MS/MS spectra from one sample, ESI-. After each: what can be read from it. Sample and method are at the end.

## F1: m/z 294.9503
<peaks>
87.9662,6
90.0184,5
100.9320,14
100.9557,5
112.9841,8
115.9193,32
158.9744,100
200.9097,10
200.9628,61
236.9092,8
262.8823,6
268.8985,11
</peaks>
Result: Likely inorganic or metal-containing ion. (p = 0.80). RT = 30.6 min Collision energy 21.5.

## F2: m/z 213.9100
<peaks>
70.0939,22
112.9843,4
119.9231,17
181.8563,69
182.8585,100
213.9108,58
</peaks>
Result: Likely inorganic or metal-containing ion. (p = 0.80) The spectrum may be mixed. RT = 30.6 min Collision energy 21.5.

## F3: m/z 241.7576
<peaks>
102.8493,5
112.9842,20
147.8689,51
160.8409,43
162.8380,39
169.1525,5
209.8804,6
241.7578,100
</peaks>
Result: Likely inorganic or metal-containing ion. (p = 0.80). RT = 30.6 min Collision energy 21.5.

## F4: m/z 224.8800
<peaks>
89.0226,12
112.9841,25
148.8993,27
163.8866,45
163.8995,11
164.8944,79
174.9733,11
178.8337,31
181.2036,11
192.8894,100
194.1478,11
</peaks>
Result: Likely inorganic or metal-containing ion. (p = 0.80). RT = 30.6 min Collision energy 21.5.

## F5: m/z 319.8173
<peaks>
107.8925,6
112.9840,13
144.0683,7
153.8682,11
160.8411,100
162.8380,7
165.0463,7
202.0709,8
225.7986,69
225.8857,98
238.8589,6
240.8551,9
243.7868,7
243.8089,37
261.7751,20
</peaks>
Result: Likely inorganic or metal-containing ion. (p = 0.80). RT = 30.6 min Collision energy 21.5.

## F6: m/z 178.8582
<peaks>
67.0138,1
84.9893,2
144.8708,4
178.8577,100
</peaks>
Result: Likely inorganic or metal-containing ion. This scan alone may not settle the call. (p = 0.78). RT = 30.6 min Collision energy 21.5.

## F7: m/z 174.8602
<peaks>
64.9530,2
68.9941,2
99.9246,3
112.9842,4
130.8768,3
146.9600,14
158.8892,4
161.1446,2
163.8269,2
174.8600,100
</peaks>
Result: Likely inorganic or metal-containing ion. (p = 0.80). RT = 30.6 min Collision energy 21.5.

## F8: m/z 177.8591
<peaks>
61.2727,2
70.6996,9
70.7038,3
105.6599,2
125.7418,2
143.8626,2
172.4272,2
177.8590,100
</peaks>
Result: Likely inorganic or metal-containing ion. This scan alone may not settle the call. (p = 0.78). RT = 30.6 min Collision energy 21.5.

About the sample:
Organism or sample type: Solanum lycopersicum
MS platform: Thermo Q Exactive Plus Orbitrap
Preparation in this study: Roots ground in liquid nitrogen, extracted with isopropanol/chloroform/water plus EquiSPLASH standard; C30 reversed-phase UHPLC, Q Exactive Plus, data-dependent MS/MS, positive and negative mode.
Strain: Moneymaker
Material: roots
Extract: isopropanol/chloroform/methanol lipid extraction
Method: C30 reversed phase, negative mode
Treatment: hypoxia (48 h waterlogging)
Dataset: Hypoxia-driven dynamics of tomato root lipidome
